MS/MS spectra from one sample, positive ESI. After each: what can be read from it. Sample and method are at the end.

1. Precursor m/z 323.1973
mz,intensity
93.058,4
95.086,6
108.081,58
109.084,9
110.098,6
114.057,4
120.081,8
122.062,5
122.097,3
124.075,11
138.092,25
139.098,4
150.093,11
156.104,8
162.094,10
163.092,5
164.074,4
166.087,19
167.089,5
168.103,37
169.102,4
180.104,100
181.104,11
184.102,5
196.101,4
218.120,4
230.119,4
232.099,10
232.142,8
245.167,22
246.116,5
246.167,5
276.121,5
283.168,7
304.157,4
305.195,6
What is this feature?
Tentative composition C17H27N2O4+. Another ion of the same compound would help confirm this. Eluted at 4.6 min.

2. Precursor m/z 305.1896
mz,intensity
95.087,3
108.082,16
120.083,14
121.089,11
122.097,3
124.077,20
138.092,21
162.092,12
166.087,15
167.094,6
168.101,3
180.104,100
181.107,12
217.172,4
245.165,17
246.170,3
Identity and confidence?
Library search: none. Ranked ion formulas (unconfirmed): C14H29N2O3S+, score 0.08. Eluted at 4.6 min.

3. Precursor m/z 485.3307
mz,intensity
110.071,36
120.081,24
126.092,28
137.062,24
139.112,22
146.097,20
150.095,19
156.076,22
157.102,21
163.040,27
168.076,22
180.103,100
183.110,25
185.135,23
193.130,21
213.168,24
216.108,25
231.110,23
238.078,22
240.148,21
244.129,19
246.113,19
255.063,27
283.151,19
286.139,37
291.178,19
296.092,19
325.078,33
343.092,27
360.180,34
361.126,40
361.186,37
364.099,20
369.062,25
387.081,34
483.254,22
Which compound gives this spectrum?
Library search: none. Formula: undetermined. Small ions: 146.097 C10H12N+, 126.092 C7H12NO+, 120.081 C8H10N+. Commonly read as 120.081 (phenylalanine immonium), though other structures fit. Eluted at 4.7 min.

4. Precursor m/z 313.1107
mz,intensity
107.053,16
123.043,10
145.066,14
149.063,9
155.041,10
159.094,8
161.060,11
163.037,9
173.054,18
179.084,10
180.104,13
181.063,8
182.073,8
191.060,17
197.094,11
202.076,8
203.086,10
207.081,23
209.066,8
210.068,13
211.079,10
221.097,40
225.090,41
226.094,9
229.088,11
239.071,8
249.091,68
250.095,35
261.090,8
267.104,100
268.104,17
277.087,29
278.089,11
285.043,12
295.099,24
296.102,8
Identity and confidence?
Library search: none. Formula: undetermined. Precursor loses H2O to 295.099, 2 H2O to 277.087, CH2O2 to 267.104. Small ions: 173.054 C6H9N2O4+. Eluted at 4.8 min.

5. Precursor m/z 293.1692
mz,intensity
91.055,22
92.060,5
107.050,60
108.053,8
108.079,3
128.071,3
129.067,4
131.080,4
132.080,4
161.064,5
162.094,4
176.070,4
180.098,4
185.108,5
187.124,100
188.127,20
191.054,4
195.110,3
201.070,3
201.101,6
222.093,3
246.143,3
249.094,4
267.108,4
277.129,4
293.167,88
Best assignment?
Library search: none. Formula: undetermined. Small ions: 107.050 C7H7O+, 91.055 C7H7+. Commonly read as 91.055 (benzyl or tropylium), though other structures fit. Eluted at 4.8 min.

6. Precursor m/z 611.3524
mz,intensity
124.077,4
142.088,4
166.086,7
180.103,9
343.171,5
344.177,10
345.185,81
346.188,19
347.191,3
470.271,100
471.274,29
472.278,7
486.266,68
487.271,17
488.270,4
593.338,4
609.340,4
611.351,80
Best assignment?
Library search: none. Ranked ion formulas (unconfirmed): C31H51N2O10+, score 0.25. Eluted at 4.8 min.

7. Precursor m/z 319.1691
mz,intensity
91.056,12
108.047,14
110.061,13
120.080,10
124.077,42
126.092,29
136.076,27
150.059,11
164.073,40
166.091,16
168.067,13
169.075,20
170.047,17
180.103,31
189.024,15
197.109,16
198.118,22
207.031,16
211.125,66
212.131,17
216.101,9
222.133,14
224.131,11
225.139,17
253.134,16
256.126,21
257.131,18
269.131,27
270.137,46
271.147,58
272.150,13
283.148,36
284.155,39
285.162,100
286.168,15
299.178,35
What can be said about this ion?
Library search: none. Formula: undetermined. Precursor loses 2 H2O to 283.148. Small ions: 120.080 C8H10N+, 110.061 C6H8NO+. Eluted at 4.9 min.

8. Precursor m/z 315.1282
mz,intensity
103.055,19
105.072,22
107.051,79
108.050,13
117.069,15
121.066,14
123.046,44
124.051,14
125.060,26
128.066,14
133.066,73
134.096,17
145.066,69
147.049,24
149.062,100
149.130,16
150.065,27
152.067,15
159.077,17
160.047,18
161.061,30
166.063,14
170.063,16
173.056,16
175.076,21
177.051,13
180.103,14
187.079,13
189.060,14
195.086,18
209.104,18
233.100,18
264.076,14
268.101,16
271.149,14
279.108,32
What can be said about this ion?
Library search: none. Formula: undetermined. Precursor loses 2 H2O to 279.108. Small ions: 103.055 C8H7+. Eluted at 5.0 min.

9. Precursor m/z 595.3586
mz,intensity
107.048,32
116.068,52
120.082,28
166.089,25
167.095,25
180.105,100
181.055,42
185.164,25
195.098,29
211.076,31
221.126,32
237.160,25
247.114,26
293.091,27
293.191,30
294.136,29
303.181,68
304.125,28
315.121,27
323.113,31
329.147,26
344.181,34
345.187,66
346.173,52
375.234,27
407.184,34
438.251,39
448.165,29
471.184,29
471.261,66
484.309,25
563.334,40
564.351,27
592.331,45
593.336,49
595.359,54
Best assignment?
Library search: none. Formula: undetermined. Precursor loses CH4O to 563.334. Small ions: 120.082 C8H10N+. Commonly read as 120.082 (phenylalanine immonium), though other structures fit. Eluted at 5.2 min.

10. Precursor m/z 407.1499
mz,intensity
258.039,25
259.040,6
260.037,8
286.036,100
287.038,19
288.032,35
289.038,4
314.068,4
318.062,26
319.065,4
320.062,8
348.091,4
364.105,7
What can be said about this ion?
Likely metal adduct ion. (p = 0.53). Eluted at 5.4 min.

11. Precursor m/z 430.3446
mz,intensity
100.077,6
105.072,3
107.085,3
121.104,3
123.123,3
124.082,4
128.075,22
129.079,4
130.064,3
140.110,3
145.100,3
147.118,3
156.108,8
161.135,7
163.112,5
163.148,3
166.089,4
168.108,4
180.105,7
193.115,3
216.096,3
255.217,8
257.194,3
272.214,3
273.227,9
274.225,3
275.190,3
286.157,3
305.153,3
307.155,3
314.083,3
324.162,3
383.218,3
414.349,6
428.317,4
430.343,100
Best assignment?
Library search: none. Formula: undetermined. Small ions: 163.148 C12H19+, 107.085 C8H11+, 100.077 C5H10NO+. Eluted at 5.4 min.

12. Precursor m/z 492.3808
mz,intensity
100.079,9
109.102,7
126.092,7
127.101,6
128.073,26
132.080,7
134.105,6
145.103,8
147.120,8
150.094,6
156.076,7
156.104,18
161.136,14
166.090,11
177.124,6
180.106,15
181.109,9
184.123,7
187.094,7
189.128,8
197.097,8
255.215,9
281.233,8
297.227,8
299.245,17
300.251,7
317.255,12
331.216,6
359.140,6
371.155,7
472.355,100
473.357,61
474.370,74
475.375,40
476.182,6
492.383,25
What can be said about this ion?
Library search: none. Formula: undetermined. Precursor loses H2O to 474.370. Small ions: 126.092 C7H12NO+, 109.102 C8H13+. Eluted at 5.5 min.

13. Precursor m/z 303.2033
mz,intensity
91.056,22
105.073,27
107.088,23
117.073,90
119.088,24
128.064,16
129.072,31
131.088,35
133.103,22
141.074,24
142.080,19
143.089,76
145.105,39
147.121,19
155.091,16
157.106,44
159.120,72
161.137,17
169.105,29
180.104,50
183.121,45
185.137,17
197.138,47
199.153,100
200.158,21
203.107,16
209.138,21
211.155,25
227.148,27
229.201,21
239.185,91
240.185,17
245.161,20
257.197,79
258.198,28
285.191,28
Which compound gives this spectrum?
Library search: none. Formula: undetermined. Precursor loses H2O to 285.191, CH2O2 to 257.197. Eluted at 5.5 min.

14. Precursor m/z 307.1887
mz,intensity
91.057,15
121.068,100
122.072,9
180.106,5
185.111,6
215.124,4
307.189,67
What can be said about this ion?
Tentative composition C16H28NaO4+. Another ion of the same compound would help confirm this. Some main peaks are unassigned, so the spectrum may be mixed. Eluted at 5.7 min.

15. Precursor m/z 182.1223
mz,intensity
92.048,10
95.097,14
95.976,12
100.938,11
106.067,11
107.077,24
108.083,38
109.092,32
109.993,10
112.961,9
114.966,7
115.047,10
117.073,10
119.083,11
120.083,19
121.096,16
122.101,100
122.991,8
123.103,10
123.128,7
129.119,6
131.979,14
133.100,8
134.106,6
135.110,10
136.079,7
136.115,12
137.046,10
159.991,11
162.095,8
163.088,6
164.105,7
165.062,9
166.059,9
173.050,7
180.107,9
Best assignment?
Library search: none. Formula: undetermined. Precursor loses C2H4O2 to 122.101. Eluted at 5.7 min.

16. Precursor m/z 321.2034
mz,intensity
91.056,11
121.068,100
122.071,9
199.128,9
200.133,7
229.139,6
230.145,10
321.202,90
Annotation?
Tentative composition C14H29N2O6+. The call may need more than this one scan. Some main peaks are unassigned, so the spectrum may be mixed. Eluted at 5.8 min.

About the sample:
The study covers: Homo sapiens, Rattus norvegicus
Acquired on: maXis
Preparation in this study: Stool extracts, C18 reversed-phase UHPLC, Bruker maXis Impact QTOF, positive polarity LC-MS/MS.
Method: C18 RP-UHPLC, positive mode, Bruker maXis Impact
Material: stool
Title: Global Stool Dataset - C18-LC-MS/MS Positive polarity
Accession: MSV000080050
